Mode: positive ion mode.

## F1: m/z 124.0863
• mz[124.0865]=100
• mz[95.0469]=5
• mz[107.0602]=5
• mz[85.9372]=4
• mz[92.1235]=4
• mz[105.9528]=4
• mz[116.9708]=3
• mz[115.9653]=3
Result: Ion formula probably C6H10N3+. A better scan would help confirm this. Retention 721 s.

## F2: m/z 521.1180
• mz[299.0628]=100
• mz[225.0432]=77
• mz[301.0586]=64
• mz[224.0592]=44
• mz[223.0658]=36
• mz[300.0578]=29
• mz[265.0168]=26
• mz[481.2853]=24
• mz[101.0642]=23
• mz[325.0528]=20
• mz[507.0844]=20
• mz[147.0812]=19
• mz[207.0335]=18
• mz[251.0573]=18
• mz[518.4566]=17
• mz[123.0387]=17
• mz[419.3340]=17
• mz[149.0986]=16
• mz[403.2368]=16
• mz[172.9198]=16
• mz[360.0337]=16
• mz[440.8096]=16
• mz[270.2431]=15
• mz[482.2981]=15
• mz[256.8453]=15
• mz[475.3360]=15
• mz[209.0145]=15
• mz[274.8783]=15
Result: Reads as siloxane background ion. A better scan would help confirm this. Estimated probability 0.93. Retention 722 s.

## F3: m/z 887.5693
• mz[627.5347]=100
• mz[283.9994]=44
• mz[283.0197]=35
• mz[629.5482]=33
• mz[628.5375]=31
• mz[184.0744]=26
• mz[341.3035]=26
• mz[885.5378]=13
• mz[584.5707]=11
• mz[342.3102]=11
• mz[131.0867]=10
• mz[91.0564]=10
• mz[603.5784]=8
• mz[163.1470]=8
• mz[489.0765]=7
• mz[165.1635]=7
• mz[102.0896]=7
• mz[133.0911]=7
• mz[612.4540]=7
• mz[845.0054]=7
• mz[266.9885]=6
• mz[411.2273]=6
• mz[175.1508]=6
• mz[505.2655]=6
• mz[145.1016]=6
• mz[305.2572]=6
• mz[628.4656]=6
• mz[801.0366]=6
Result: A weak lead: PI 38:4, C47H83O13P, [M+H]+. A better scan would help confirm this. Estimated probability 0.67. Retention 725 s.
Fragment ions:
- 145.1016 = C11H13+
- 165.1635 = C12H21+
- 266.9885 = C7H8O9P+
- 283.0197 = C8H12O9P+
- 341.3035 = C21H41O3+
- 411.2273 = C22H36O5P+
- 627.5347 = C41H71O4+
- 629.5482 = C41H73O4+

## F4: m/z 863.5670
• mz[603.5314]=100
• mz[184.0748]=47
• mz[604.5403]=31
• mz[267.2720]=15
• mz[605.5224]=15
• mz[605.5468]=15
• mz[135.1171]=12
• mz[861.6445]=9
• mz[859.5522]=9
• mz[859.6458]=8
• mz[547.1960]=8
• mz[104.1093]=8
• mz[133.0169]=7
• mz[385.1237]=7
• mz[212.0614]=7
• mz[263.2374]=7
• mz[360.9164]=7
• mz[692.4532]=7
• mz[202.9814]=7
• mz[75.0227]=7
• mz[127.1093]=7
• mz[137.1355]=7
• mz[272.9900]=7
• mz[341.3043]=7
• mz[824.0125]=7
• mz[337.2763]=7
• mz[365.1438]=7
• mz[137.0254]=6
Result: By mass alone: 135.1171 C10H15+. Formula: undetermined. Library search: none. Retention 728 s.

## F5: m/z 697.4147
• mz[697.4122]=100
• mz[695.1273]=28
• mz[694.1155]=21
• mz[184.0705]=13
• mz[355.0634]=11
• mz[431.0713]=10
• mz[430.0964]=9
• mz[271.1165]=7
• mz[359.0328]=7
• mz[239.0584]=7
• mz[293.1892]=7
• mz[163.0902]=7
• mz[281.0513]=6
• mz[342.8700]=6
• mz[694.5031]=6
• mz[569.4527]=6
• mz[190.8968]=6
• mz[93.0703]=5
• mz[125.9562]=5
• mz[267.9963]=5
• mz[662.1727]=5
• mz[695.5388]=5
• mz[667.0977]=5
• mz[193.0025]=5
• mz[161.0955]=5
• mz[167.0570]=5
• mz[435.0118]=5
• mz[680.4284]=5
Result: By mass alone: 93.0703 C7H9+. Formula: undetermined. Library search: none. Retention 731 s.

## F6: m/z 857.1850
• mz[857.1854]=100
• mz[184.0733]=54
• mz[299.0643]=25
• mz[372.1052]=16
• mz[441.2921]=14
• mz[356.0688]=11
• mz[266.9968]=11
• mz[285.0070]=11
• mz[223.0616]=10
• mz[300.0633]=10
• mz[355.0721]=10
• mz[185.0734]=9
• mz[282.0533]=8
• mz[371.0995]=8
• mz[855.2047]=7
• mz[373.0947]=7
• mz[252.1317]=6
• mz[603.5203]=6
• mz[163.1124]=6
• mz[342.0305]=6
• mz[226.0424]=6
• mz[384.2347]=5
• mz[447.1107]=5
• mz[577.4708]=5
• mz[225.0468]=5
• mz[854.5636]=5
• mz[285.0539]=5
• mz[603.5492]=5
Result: Reads as siloxane background ion. A better scan would help confirm this. Estimated probability 0.93. Retention 735 s.

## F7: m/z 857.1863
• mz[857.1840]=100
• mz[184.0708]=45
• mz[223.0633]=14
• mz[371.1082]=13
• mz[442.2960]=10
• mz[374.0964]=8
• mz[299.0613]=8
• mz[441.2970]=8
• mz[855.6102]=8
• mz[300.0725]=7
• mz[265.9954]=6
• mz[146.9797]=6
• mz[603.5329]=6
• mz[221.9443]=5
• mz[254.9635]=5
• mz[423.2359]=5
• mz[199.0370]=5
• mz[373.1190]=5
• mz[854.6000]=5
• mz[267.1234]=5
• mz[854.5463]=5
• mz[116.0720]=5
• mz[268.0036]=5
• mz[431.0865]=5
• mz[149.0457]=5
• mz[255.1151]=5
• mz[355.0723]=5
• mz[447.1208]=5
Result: Reads as siloxane background ion. A better scan would help confirm this. Estimated probability 0.93. Retention 736 s.

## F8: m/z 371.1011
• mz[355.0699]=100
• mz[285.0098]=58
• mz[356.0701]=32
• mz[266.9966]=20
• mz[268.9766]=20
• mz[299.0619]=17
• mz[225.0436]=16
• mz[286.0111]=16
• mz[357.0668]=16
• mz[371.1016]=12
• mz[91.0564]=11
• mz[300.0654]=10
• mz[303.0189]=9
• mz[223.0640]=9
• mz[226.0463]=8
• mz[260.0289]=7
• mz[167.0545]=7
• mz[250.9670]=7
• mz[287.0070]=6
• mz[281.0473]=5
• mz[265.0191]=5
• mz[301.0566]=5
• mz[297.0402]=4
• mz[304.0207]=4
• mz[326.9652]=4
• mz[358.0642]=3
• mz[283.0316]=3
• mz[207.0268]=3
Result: Reads as siloxane background ion. Estimated probability 0.95. Retention 739 s.

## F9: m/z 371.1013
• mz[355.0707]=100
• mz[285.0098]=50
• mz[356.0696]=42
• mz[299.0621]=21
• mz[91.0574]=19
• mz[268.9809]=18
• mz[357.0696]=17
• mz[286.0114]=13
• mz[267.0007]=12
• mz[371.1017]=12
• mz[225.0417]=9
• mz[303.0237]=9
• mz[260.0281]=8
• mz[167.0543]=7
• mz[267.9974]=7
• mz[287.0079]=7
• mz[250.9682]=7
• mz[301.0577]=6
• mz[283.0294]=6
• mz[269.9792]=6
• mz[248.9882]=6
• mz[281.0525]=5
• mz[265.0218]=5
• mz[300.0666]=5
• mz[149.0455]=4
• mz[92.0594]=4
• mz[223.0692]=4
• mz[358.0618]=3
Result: Reads as siloxane background ion. Estimated probability 0.95. Retention 741 s.

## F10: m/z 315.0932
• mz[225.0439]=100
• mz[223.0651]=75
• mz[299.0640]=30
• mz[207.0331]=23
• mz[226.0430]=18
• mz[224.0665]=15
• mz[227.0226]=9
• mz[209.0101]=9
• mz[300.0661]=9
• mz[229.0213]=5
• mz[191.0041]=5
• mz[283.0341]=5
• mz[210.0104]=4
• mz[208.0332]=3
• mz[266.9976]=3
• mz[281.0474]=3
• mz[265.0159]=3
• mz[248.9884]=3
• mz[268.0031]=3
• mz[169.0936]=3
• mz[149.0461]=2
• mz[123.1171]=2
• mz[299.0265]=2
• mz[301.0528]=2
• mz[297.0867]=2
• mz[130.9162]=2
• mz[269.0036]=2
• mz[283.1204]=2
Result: Reads as siloxane background ion. Estimated probability 0.95. Retention 741 s.

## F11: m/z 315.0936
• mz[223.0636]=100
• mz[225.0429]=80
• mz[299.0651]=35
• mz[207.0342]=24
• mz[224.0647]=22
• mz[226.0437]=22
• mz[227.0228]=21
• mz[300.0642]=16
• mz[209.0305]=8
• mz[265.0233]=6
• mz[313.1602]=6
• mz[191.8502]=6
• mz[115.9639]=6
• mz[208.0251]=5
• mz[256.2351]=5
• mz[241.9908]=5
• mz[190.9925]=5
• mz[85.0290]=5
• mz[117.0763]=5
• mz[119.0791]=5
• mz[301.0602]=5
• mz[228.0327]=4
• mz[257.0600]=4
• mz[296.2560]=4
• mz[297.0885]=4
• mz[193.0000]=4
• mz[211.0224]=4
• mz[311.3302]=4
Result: Reads as siloxane background ion. A better scan would help confirm this. Estimated probability 0.93. Retention 741 s.

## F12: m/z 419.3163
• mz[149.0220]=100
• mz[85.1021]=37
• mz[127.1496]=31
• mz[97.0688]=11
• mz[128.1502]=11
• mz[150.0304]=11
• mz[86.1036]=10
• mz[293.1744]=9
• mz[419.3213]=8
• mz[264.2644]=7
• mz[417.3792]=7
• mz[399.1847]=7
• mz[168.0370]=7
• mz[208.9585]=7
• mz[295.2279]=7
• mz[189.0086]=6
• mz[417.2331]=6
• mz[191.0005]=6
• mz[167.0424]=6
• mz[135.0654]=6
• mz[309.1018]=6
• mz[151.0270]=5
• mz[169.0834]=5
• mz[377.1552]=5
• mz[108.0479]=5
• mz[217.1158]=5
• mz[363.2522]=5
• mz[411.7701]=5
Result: Ion formula C26H43O4+; adduct and structure open. Retention 743 s.

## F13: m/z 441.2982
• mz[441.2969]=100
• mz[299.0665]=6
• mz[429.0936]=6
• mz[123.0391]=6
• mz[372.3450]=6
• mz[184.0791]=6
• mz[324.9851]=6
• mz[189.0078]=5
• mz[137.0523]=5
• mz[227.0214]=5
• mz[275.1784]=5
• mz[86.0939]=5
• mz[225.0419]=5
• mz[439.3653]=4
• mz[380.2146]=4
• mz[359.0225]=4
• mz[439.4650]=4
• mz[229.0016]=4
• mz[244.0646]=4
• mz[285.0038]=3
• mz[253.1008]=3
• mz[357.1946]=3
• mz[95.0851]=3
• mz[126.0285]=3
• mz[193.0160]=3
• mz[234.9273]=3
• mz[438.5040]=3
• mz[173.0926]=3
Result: Ion formula C26H42NaO4+; adduct and structure open. This ion alone may not settle the call. Retention 743 s.

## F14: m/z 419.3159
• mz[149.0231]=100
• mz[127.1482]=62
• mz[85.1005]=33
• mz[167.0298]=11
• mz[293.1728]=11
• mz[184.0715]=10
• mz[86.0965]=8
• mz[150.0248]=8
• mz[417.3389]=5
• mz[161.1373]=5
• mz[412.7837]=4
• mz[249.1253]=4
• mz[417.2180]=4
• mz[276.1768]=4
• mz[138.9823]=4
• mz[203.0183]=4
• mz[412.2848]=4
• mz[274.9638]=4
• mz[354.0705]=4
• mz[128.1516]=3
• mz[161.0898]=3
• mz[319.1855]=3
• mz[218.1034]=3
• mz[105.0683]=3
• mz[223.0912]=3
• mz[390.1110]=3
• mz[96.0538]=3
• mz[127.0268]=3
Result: C26H43O4+; most likely C26H42O4 as [M+H]+. No structure assigned. A better scan would help confirm this. Estimated probability 0.72. Retention 744 s.
Fragment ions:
- 85.1005 = C6H13+
- 127.1482 = C9H19+
- 149.0231 = C8H5O3+
Chance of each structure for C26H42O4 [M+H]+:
- Diisononyl phthalate, CC(C)CCCCCCOC(=O)c1ccccc1C(=O)OCCCCCCC(C)C (21%)
- Octyl decyl phthalate, CCCCCCCCCCOC(=O)c1ccccc1C(=O)OCCCCCCCC (5%)
- bis(2-ethylheptyl) benzene-1,2-dicarboxylate, CCCCCC(CC)COC(=O)c1ccccc1C(=O)OCC(CC)CCCCC (3%)
- Dinonyl phthalate, CCCCCCCCCOC(=O)c1ccccc1C(=O)OCCCCCCCCC (3%)
- none of these (68%)

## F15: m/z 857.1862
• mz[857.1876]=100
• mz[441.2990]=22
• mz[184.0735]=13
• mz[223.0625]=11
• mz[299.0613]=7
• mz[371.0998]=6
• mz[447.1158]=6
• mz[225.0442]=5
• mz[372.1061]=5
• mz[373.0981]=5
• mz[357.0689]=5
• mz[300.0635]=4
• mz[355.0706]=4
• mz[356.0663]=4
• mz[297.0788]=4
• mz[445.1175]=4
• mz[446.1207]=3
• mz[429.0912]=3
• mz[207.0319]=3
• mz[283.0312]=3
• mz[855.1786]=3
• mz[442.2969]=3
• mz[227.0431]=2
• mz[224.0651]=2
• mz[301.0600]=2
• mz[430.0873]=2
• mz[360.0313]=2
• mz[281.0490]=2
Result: Reads as siloxane background ion. A better scan would help confirm this. Estimated probability 0.93. Retention 745 s.

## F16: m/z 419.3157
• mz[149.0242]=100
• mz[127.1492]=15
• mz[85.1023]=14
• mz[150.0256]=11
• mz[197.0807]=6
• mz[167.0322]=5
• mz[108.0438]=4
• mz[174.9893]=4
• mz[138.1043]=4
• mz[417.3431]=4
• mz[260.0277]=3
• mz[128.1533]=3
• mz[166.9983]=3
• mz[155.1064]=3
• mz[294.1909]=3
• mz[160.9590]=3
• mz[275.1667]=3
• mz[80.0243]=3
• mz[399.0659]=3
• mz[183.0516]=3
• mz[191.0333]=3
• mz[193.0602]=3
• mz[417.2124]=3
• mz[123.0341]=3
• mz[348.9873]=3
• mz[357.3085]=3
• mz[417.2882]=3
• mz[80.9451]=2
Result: C26H43O4+; most likely C26H42O4 as [M+H]+. No structure assigned. Likely class: Benzene and substituted derivatives. Estimated probability 0.77. Retention 745 s.
Fragment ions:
- 149.0242 = C8H5O3+
- 197.0807 = C10H13O4+
Chance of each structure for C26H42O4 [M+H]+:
- Diisononyl phthalate, CC(C)CCCCCCOC(=O)c1ccccc1C(=O)OCCCCCCC(C)C (24%)
- Octyl decyl phthalate, CCCCCCCCCCOC(=O)c1ccccc1C(=O)OCCCCCCCC (6%)
- bis(2-ethylheptyl) benzene-1,2-dicarboxylate, CCCCCC(CC)COC(=O)c1ccccc1C(=O)OCC(CC)CCCCC (3%)
- Dinonyl phthalate, CCCCCCCCCOC(=O)c1ccccc1C(=O)OCCCCCCCCC (3%)
- none of these (64%)

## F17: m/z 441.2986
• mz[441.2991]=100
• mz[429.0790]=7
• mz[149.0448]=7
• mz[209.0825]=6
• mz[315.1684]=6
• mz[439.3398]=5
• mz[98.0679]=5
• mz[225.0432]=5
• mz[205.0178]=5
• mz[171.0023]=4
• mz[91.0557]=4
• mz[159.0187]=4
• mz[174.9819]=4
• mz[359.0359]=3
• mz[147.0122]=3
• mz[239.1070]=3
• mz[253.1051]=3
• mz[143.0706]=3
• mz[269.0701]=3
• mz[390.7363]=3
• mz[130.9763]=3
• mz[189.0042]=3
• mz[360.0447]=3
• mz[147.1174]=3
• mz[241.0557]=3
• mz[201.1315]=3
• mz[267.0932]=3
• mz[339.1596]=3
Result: Ion formula C26H42NaO4+; adduct and structure open. This ion alone may not settle the call. Retention 745 s.

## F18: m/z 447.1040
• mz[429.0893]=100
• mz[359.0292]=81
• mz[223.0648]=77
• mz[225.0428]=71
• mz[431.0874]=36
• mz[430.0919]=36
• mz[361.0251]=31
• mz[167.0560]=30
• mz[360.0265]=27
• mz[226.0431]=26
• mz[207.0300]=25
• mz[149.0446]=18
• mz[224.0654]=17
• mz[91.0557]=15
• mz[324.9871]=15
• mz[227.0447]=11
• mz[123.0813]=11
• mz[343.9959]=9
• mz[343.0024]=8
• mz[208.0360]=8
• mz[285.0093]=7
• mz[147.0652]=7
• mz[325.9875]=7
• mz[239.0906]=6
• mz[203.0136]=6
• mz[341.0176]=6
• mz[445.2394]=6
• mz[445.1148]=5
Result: Reads as siloxane background ion. Estimated probability 0.95. Retention 749 s.

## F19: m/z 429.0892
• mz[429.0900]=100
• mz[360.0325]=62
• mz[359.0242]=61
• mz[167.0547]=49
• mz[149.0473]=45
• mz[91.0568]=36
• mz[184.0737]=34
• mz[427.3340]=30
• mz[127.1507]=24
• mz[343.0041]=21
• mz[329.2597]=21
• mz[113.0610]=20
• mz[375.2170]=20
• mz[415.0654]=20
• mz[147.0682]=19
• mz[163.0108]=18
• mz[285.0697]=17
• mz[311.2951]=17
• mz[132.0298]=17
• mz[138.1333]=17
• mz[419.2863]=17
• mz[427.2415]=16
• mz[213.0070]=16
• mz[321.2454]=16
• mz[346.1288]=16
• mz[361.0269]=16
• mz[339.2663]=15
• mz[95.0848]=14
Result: Precursor loses C5H8 to 361.0269. By mass alone: 95.0848 C7H11+. Formula: undetermined. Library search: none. Retention 750 s.

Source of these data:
Mass spectrometer: maXis 4G
This injection: run type: blank
Data set: Nobel twin study blood plasma
